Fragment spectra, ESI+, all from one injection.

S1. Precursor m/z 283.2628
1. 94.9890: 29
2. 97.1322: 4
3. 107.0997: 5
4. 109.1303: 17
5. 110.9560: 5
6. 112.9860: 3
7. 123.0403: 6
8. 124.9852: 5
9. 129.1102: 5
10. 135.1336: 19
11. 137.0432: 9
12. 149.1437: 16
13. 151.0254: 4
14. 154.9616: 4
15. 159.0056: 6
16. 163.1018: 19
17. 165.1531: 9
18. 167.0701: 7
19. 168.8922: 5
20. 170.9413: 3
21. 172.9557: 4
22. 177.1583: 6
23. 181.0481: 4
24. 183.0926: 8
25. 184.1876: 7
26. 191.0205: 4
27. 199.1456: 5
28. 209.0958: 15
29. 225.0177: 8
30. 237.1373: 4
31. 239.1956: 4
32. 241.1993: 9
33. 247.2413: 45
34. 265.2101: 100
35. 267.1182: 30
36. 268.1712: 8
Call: Ion formula probably C18H35O2+. Much of the strong signal is not assigned to this ion. RT = 77.7 min Collision energy 35.

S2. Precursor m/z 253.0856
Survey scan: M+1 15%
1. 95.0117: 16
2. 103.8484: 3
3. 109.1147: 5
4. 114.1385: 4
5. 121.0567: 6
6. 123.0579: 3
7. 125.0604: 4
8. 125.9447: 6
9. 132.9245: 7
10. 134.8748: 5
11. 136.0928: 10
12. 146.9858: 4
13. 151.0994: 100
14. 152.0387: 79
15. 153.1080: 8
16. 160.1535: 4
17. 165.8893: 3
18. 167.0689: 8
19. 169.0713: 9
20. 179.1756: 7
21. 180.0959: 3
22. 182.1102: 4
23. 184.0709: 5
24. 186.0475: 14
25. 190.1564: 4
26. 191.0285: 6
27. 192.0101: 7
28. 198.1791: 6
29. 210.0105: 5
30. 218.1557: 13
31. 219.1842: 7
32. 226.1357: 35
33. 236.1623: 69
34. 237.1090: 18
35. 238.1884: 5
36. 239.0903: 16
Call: Ion formula probably C16H13O3+. This scan alone may not settle the call. Much of the strong signal is not assigned to this ion. RT = 77.8 min Collision energy 35.

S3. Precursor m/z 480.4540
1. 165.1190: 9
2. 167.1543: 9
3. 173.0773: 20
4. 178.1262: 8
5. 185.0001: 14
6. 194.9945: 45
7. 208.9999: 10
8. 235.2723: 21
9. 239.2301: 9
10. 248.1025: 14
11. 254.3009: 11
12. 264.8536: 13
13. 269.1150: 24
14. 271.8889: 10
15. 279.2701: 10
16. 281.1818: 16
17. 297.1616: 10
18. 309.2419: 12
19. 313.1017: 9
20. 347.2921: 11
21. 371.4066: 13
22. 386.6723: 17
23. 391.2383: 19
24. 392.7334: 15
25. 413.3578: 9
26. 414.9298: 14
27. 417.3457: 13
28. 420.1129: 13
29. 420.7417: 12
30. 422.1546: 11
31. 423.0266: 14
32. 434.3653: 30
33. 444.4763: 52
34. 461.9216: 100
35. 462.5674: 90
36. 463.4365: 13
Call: Precursor loses HCl to 444.4763. Formula: undetermined. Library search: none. The spectrum may be mixed. RT = 77.8 min Collision energy 35.

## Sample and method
Acquired on: LTQ-FT (Thermo Fisher Scientific)
Run details: blank or medium control
Title: LC-MS analysis of parsley
Accession: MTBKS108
